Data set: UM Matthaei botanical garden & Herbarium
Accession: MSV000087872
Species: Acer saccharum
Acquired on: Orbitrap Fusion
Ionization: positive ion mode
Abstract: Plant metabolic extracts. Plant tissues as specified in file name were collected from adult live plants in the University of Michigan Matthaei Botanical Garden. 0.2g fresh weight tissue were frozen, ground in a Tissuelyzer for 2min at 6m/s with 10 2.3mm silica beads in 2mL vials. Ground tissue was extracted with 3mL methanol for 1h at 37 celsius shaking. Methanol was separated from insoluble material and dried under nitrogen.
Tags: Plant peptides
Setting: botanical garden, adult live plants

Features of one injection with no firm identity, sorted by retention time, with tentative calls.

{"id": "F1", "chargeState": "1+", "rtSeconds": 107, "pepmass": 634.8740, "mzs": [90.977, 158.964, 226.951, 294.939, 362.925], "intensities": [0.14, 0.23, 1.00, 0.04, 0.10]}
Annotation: Reads as inorganic or metal-containing ion.

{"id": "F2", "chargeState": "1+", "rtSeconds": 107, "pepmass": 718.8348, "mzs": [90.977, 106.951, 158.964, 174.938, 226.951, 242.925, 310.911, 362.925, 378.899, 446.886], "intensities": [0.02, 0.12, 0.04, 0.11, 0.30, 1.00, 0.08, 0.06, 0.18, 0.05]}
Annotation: Probably not a sample metabolite as such: salt cluster ion, C10H10O20Na10K+.

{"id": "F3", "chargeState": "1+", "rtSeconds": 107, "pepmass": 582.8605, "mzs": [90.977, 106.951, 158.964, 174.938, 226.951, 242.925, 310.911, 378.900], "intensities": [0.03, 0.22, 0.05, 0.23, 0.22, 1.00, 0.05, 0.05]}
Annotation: Reads as inorganic or metal-containing ion.

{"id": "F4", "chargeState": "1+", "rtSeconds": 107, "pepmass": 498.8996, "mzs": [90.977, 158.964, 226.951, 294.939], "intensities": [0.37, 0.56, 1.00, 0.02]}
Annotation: Probably not a sample metabolite as such: salt cluster ion, C7H3O10F6Na6+.

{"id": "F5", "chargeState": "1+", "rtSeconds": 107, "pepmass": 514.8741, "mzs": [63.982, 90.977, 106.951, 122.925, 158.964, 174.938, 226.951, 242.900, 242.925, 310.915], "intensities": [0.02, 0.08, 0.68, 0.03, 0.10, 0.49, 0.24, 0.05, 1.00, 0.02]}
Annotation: Reads as inorganic or metal-containing ion.

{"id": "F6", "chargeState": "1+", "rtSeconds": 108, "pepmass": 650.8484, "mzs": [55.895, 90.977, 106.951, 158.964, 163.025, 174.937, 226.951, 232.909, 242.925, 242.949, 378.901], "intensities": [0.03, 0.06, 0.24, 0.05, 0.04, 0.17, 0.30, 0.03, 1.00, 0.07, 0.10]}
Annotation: Reads as inorganic or metal-containing ion.

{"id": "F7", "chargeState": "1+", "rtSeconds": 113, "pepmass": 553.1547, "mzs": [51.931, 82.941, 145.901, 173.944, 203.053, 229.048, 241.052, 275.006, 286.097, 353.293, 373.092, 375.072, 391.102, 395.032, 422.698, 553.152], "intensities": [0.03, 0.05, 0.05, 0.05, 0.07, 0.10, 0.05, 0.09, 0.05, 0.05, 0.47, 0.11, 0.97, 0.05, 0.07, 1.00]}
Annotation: Ion formula probably C25H29O14+. A better scan would help confirm this.
Ranked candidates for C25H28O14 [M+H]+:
- 6-Hydroxymyricetin 3,6,3',5'-tetramethyl ether 7-glucoside, COc1cc(-c2oc3cc(OC4OC(CO)C(O)C(O)C4O)c(OC)c(O)c3c(=O)c2OC)cc(OC)c1O 12%
- COc1cc(OC2OC(CO)C(O)C(O)C2O)c2c(c1)OC1C(O)Oc3cc(OC)c(OC)cc3C1(O)C2=O 9%
- something else 79%
Annotated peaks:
- m/z 373.092 C19H17O8+ (C6H12O6 lost)
- m/z 375.072 C18H15O9+ (C7H14O5 lost)
- m/z 391.102 C19H19O9+ (C6H10O5 lost)
- m/z 553.152 precursor

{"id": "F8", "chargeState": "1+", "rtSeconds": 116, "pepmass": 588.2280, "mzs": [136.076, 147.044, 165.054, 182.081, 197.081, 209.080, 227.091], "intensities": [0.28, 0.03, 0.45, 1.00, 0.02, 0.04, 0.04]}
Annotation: Ion formula probably C26H38NO14+. Another ion of the same compound would help confirm this.
Annotated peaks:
- m/z 136.076 C8H10NO+
- m/z 165.054 C9H9O3+
- m/z 182.081 C9H12NO3+
- m/z 209.080 C11H13O4+
- m/z 227.091 C11H15O5+

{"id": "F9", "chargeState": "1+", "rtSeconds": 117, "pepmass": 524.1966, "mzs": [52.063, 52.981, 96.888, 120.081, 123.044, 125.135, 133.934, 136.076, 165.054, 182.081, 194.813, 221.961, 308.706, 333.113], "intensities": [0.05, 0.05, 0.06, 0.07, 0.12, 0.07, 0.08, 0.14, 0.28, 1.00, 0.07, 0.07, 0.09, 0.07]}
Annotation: By mass alone: 136.076 C8H10NO+, 123.044 C7H7O2+, 120.081 C8H10N+.

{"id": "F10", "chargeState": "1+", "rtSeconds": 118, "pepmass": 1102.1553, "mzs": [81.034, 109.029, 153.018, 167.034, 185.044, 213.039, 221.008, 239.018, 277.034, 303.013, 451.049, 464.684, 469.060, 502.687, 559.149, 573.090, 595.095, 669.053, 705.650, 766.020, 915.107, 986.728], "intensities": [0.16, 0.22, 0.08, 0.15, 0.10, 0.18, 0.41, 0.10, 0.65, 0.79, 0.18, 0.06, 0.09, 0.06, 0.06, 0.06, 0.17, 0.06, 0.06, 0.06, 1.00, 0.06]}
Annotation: Likely formula C46H36O31 ([M+NH4]+, ion C46H40NO31+).
Ranked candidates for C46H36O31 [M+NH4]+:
- O=C(OC1OC2COC(=O)c3cc(O)c(O)c(O)c3-c3c(cc(O)c(O)c3O)C(=O)OC3C2OC(=O)C24CC5(O)OC6(OCC(O)C6O)C2OC2(O)C4c4c(cc(O)c(O)c4OC52O)C(=O)OC13)c1cc(O)c(O)c(O)c1 14%
- O=C(OC1OC2COC(=O)c3cc(O)c(O)c(O)c3-c3c(cc(O)c(O)c3O)C(=O)OC3C2OC(=O)C24CC5(O)OC6(OCC(O)C6O)C2OC5(O)C2(O)Oc5c(O)c(O)cc(c5C42)C(=O)OC13)c1cc(O)c(O)c(O)c1 8%
- something else 78%
Annotated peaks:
- m/z 81.034 C5H5O+
- m/z 109.029 C6H5O2+
- m/z 153.018 C7H5O4+
- m/z 167.034 C8H7O4+
- m/z 185.044 C8H9O5+
- m/z 213.039 C9H9O6+
- m/z 239.018 C10H7O7+
- m/z 277.034 C13H9O7+
- m/z 451.049 C19H15O13+
- m/z 469.060 C19H17O14+
- m/z 766.020 C25H20NO27+
- m/z 915.107 C39H31O26+ (C7H9NO5 lost)

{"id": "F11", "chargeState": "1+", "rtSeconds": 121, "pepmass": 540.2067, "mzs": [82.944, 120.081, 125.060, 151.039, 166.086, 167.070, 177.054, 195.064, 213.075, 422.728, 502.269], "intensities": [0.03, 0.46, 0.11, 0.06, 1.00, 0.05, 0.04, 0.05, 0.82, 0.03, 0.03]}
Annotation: Ion formula probably C25H34NO12+.
Annotated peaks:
- m/z 120.081 C8H10N+
- m/z 125.060 C7H9O2+
- m/z 151.039 C8H7O3+
- m/z 166.086 C9H12NO2+
- m/z 167.070 C9H11O3+
- m/z 195.064 C10H11O4+
- m/z 213.075 C10H13O5+

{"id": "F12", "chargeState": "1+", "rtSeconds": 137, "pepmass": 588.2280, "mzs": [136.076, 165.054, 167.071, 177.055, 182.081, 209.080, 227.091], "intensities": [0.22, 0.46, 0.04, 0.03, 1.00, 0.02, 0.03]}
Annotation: Tentative formulas, best first: C26H38NO14+ (89% of fragment height). If right, neutral C26H34O14, [M+NH4]+. Assuming C26H38NO14+: peaks explained: 182.081 C9H12NO3+, 165.054 C9H9O3+.

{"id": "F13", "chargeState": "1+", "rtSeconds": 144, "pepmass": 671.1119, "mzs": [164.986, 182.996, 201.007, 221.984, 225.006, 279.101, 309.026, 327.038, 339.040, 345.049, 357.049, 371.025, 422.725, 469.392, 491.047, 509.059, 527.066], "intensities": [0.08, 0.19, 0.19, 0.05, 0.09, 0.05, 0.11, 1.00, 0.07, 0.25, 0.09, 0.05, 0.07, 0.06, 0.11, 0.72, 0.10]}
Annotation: Precursor loses C6H10O5 to 509.059, C6H12O6 to 491.047.

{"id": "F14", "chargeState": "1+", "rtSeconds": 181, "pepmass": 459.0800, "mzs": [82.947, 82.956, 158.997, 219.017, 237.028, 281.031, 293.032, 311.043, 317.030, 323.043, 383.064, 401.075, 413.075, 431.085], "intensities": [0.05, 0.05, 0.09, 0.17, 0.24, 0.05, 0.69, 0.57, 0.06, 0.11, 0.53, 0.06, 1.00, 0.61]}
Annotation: Reads as metal adduct ion.

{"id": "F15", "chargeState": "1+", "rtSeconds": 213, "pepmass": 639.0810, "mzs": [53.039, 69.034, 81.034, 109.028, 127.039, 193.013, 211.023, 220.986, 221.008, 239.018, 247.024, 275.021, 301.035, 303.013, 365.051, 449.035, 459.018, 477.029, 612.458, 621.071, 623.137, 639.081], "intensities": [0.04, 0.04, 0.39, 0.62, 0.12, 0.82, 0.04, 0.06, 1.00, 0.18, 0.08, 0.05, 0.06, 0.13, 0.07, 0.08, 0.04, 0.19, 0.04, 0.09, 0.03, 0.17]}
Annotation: Precursor loses C6H10O5 to 477.029. By mass alone: 109.028 C6H5O2+, 81.034 C5H5O+.

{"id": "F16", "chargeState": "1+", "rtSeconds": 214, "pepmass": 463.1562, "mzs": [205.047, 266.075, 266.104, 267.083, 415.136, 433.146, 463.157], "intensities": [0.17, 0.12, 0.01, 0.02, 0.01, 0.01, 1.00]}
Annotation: Tentatively COc1cc(C(O)C(CO)Oc2c(OC)cc(C(O)C(O)CO)cc2OC)ccc1O (C21H28O10, [M+Na]+).
Ranked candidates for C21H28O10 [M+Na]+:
- COc1cc(C(O)C(CO)Oc2c(OC)cc(C(O)C(O)CO)cc2OC)ccc1O 61%
- something else 39%
Annotated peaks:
- m/z 205.047 C9H10NaO4+
- m/z 266.075 C11H15NaO6+•
- m/z 267.083 C11H16NaO6+ (C10H12O4 lost)
- m/z 415.136 C20H24NaO8+ (CH4O2 lost)
- m/z 463.157 precursor

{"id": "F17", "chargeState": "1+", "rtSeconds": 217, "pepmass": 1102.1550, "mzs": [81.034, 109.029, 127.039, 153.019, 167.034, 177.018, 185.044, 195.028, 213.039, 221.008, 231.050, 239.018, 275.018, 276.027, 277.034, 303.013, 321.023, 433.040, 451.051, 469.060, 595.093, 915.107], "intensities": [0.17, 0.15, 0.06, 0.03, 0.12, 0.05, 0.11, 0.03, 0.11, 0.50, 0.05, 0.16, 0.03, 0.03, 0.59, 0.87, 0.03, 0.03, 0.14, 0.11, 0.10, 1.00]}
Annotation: Likely formula C46H36O31 ([M+NH4]+, ion C46H40NO31+). Likely class: Tannins.
Ranked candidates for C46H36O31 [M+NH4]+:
- O=C(OC1OC2COC(=O)c3cc(O)c(O)c(O)c3-c3c(cc(O)c(O)c3O)C(=O)OC3C2OC(=O)C24CC5(O)OC6(OCC(O)C6O)C2OC2(O)C4c4c(cc(O)c(O)c4OC52O)C(=O)OC13)c1cc(O)c(O)c(O)c1 14%
- O=C(OC1OC2COC(=O)c3cc(O)c(O)c(O)c3-c3c(cc(O)c(O)c3O)C(=O)OC3C2OC(=O)C24CC5(O)OC6(OCC(O)C6O)C2OC5(O)C2(O)Oc5c(O)c(O)cc(c5C42)C(=O)OC13)c1cc(O)c(O)c(O)c1 8%
- something else 78%
Annotated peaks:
- m/z 81.034 C5H5O+
- m/z 109.029 C6H5O2+
- m/z 127.039 C6H7O3+
- m/z 167.034 C8H7O4+
- m/z 177.018 C9H5O4+
- m/z 185.044 C8H9O5+
- m/z 213.039 C9H9O6+
- m/z 231.050 C9H11O7+
- m/z 239.018 C10H7O7+
- m/z 277.034 C13H9O7+
- m/z 451.051 C19H15O13+
- m/z 469.060 C19H17O14+
- m/z 915.107 C39H31O26+ (C7H9NO5 lost)

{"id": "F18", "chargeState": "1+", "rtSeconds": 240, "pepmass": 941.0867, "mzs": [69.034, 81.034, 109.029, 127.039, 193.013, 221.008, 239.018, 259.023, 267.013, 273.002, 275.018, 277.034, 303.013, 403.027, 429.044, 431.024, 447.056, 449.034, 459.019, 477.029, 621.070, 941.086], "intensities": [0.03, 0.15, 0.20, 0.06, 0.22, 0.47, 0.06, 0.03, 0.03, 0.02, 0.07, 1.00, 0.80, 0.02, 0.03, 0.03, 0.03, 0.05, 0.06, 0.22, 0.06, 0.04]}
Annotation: Ion formula probably C40H29O27+. Likely class: Tannins.
Annotated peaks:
- m/z 81.034 C5H5O+
- m/z 109.029 C6H5O2+
- m/z 127.039 C6H7O3+
- m/z 193.013 C9H5O5+
- m/z 239.018 C10H7O7+
- m/z 275.018 C13H7O7+
- m/z 277.034 C13H9O7+
- m/z 449.034 C19H13O13+
- m/z 459.019 C20H11O13+
- m/z 477.029 C20H13O14+
- m/z 621.070 C26H21O18+
- m/z 941.086 precursor

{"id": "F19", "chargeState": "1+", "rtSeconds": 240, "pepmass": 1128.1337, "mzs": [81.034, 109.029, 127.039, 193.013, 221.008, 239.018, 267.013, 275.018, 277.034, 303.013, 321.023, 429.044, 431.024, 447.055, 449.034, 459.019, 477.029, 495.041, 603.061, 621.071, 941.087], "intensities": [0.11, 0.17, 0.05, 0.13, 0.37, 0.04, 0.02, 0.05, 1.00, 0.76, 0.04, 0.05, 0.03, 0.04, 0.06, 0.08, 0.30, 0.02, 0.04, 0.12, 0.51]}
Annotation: By mass alone: 109.029 C6H5O2+, 81.034 C5H5O+.

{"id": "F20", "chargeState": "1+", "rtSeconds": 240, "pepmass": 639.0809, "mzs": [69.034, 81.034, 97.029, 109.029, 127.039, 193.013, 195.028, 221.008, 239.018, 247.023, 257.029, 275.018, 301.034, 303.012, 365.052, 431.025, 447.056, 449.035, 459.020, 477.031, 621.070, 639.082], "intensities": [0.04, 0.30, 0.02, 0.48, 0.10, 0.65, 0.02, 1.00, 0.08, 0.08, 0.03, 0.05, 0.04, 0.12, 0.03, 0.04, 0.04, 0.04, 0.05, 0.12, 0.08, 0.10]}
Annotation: Tentative formulas, best first: C26H23O19+ (97% of fragment height). Assuming C26H23O19+: fragment formulas: 621.070 C26H21O18+, 477.031 C20H13O14+, 459.020 C20H11O13+, 449.035 C19H13O13+, 301.034 C15H9O7+, 275.018 C13H7O7+, 247.023 C12H7O6+, 239.018 C10H7O7+, 193.013 C9H5O5+, 127.039 C6H7O3+, 109.029 C6H5O2+, 81.034 C5H5O+.

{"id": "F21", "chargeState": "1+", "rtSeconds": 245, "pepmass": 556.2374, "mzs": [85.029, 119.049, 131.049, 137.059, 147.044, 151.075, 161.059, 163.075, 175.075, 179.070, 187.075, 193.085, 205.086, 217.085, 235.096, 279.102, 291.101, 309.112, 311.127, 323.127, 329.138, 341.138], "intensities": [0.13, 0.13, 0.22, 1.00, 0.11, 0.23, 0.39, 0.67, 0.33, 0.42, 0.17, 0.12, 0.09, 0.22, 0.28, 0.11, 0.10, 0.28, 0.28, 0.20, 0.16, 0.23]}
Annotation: Tentatively COc1cc(C(OC2OC(CO)C(O)C(O)C2O)C(CO)Oc2ccc(C=CCO)cc2OC)ccc1O or a related isomer (C26H34O12, [M+NH4]+).
Ranked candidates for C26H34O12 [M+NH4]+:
- Citrusin A, COc1cc(C=CCO)ccc1OC(CO)C(O)c1ccc(OC2OC(CO)C(O)C(O)C2O)c(OC)c1 30%
- COc1ccc(C(OC2OC(CO)C(O)C(O)C2O)C(CO)Oc2ccc(C=CCO)cc2OC)cc1O 13%
- COc1cc(C(OC2OC(CO)C(O)C(O)C2O)C(CO)Oc2ccc(C=CCO)cc2OC)ccc1O 11%
- COc1cc(C(O)C(CO)Oc2ccc(C=CCOC3OC(CO)C(O)C(O)C3O)cc2OC)ccc1O 7%
- COc1cc(C(O)C(COC2OC(CO)C(O)C(O)C2O)Oc2ccc(C=CCO)cc2OC)ccc1O 7%
- something else 32%
Annotated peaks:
- m/z 85.029 C4H5O2+
- m/z 119.049 C8H7O+
- m/z 131.049 C9H7O+
- m/z 137.059 C8H9O2+
- m/z 147.044 C9H7O2+
- m/z 151.075 C9H11O2+
- m/z 161.059 C10H9O2+
- m/z 163.075 C10H11O2+
- m/z 175.075 C11H11O2+
- m/z 179.070 C10H11O3+
- m/z 187.075 C12H11O2+
- m/z 193.085 C11H13O3+
- m/z 205.086 C12H13O3+
- m/z 217.085 C13H13O3+
- m/z 235.096 C13H15O4+
- m/z 279.102 C18H15O3+
- m/z 291.101 C19H15O3+
- m/z 329.138 C19H21O5+

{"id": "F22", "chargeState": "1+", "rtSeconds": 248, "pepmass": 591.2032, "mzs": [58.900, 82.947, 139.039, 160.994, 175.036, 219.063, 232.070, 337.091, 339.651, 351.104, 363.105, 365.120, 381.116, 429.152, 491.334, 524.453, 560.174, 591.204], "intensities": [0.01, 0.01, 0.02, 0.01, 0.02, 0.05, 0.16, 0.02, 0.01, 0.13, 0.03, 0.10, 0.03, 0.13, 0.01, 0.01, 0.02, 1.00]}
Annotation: Tentatively Citrusin B, COc1cc(C(O)C(CO)Oc2c(OC)cc(C=CCO)cc2OC)ccc1OC1OC(CO)C(O)C(O)C1O or a related isomer (C27H36O13, [M+Na]+).
Ranked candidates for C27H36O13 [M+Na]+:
- Citrusin B, COc1cc(C(O)C(CO)Oc2c(OC)cc(C=CCO)cc2OC)ccc1OC1OC(CO)C(O)C(O)C1O 60%
- something else 40%
Annotated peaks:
- m/z 139.039 C7H7O3+
- m/z 175.036 C8H8NaO3+
- m/z 219.063 C10H12NaO4+
- m/z 232.070 C11H13NaO4+•
- m/z 337.091 C16H17O8+
- m/z 351.104 C15H20NaO8+
- m/z 363.105 C16H20NaO8+
- m/z 365.120 C16H22NaO8+
- m/z 429.152 C21H26NaO8+ (C6H10O5 lost)
- m/z 591.204 precursor
